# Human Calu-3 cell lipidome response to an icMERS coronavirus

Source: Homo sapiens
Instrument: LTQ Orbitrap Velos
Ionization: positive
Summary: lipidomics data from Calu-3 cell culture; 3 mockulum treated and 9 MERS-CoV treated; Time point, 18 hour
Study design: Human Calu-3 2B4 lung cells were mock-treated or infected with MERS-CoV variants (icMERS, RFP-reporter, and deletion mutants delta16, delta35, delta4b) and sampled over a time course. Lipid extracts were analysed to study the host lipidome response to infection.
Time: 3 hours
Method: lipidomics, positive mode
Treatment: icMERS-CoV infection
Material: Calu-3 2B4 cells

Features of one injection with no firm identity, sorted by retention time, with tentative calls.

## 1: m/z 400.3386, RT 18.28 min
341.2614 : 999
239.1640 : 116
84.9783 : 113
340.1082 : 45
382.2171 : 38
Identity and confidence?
Ion formula probably C23H46NO4+. Much of the strong signal is not assigned to this ion.

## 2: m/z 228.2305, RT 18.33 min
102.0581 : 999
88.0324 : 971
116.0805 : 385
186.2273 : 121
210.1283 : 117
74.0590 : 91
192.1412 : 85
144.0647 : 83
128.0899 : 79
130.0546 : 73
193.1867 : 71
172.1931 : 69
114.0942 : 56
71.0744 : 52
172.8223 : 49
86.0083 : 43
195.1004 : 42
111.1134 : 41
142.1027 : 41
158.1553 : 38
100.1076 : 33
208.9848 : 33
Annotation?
Ion formula probably C14H30NO+. This scan alone may not settle the call. Much of the strong signal is not assigned to this ion.

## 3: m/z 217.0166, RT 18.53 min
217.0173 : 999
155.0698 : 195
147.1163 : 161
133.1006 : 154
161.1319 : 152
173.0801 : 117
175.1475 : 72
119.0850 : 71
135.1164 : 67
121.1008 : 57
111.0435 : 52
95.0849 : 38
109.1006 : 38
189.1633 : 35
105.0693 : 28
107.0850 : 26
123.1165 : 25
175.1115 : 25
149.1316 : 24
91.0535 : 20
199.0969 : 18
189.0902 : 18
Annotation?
By mass alone: 111.0435 C6H7O2+, 91.0535 C7H7+.

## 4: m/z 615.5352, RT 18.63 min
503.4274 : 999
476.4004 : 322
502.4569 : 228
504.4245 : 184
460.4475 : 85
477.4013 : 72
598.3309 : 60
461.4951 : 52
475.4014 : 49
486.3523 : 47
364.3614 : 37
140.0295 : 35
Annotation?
Reads as inorganic or metal-containing ion. This scan alone may not settle the call. Confidence 0.76.

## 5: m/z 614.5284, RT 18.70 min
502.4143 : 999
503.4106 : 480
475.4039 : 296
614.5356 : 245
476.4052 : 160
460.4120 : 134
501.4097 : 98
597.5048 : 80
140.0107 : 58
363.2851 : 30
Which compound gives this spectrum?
Reads as inorganic or metal-containing ion. This scan alone may not settle the call. Confidence 0.66.

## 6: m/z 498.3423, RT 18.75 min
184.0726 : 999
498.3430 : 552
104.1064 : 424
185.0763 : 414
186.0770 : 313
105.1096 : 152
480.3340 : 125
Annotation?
Ion formula C24H51NO7P+; adduct and structure open. Class: Glycerophospholipids. The selected precursor is its M+2 isotope peak. Confidence 0.92.

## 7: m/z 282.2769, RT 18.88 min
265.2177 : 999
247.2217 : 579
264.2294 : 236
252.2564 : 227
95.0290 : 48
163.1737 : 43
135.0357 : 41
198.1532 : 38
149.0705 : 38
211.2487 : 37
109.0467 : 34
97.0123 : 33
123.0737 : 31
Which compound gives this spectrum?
Ion formula probably C18H36NO+. Much of the strong signal is not assigned to this ion.

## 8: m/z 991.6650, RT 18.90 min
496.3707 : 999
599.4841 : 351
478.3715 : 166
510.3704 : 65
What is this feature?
Ion formula C48H101N2O14P2+; adduct and structure open. This scan alone may not settle the call. Confidence 0.95.
Peak formulas, by exact mass: m/z 599.4841 C35H67O7+

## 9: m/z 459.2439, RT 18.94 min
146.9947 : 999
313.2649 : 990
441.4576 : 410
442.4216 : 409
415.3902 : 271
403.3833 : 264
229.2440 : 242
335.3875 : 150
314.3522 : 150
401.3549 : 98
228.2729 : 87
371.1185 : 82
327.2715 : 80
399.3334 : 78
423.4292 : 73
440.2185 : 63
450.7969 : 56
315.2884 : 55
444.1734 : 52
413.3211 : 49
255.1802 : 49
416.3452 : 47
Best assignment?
Ion formula probably C21H41NaO7P+. This scan alone may not settle the call.

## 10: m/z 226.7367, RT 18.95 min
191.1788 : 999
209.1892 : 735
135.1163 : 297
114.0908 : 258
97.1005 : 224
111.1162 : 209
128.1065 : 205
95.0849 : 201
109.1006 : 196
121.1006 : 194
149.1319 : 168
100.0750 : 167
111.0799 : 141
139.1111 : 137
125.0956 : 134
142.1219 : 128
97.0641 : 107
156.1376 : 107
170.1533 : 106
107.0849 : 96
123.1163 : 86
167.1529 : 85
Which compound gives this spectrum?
Not annotated.

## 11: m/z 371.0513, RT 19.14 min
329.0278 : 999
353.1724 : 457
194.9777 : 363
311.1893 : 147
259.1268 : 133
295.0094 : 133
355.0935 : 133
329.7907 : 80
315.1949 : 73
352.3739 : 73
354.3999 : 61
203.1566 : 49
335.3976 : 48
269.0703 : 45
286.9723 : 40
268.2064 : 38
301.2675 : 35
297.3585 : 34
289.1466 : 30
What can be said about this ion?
Reads as metal adduct ion. This scan alone may not settle the call. Confidence 0.76.

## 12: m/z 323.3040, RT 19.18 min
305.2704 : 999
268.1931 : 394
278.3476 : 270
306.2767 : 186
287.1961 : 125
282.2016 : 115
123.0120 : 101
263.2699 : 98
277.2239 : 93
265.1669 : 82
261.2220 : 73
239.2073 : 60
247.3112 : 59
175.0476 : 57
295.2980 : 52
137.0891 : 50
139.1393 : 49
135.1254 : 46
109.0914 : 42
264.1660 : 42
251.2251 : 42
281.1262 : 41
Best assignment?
Ion formula probably C20H39N2O+. This scan alone may not settle the call.

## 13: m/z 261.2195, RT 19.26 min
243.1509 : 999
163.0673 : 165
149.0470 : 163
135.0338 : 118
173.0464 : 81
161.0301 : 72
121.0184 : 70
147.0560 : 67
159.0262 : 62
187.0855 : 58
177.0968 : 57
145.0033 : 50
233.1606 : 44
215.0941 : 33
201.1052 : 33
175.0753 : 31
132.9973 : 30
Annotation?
Ion formula probably C18H29O+. This scan alone may not settle the call. Much of the strong signal is not assigned to this ion.

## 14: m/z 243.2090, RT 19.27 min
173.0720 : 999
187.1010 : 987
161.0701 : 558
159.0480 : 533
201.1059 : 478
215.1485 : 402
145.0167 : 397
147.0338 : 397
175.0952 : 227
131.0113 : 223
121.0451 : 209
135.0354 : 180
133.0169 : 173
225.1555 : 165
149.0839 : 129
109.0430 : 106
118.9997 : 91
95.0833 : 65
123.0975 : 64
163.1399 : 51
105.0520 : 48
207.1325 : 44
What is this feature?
Ion formula C18H27+; adduct and structure open. This scan alone may not settle the call. Much of the strong signal is not assigned to this ion.

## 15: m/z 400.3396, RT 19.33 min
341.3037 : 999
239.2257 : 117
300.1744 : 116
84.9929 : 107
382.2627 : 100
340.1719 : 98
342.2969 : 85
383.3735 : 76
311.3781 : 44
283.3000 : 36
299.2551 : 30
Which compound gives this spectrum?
Ion formula probably C23H46NO4+. This scan alone may not settle the call. Confidence 0.88.
Peak formulas, by exact mass: m/z 341.3037 C21H41O3+ loss of C2H5NO

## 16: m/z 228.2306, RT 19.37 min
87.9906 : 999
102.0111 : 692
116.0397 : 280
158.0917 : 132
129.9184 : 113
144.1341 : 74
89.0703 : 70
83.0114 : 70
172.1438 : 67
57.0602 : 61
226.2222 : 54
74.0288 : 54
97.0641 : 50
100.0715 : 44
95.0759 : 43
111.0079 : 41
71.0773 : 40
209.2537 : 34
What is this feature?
Ion formula probably C14H30NO+. This scan alone may not settle the call.

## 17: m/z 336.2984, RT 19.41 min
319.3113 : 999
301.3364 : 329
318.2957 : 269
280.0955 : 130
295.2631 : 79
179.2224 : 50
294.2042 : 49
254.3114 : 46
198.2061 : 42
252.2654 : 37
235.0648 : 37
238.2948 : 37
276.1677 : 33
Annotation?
Ion formula probably C20H38N3O+. This scan alone may not settle the call. Much of the strong signal is not assigned to this ion.

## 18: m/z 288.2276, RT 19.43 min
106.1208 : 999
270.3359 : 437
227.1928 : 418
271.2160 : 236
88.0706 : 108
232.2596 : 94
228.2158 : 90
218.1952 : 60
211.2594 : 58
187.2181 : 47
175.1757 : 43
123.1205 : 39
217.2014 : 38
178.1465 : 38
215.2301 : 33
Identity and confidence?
Ion formula probably C17H31NNaO+. Another ion of the same compound would help confirm this. Much of the strong signal is not assigned to this ion.

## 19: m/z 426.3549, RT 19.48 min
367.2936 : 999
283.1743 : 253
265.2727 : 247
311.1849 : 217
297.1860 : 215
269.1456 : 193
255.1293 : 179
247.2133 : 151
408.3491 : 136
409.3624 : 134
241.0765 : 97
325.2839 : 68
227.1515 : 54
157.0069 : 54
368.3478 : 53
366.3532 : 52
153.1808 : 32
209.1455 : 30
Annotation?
Ion formula probably C25H48NO4+. This scan alone may not settle the call. Much of the strong signal is not assigned to this ion.

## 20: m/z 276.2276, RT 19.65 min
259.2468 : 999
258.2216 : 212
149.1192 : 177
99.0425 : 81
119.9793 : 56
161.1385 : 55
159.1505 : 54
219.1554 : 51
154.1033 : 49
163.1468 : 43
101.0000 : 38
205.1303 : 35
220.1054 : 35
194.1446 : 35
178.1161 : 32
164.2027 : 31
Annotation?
Ion formula C16H31NNaO+; adduct and structure open. Another ion of the same compound would help confirm this.

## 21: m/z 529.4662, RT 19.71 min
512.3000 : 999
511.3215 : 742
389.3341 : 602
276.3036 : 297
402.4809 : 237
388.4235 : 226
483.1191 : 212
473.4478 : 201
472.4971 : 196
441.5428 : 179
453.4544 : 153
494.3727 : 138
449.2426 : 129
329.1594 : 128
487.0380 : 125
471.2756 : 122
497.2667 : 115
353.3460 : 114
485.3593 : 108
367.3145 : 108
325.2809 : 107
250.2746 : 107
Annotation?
Ion formula probably C32H62N2NaO2+. Another ion of the same compound would help confirm this. Much of the strong signal is not assigned to this ion.

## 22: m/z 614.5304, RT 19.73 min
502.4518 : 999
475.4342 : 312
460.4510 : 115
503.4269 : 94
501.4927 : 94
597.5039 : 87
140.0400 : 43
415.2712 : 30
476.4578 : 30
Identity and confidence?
Ion formula probably C36H72NO6+. This scan alone may not settle the call. Much of the strong signal is not assigned to this ion.
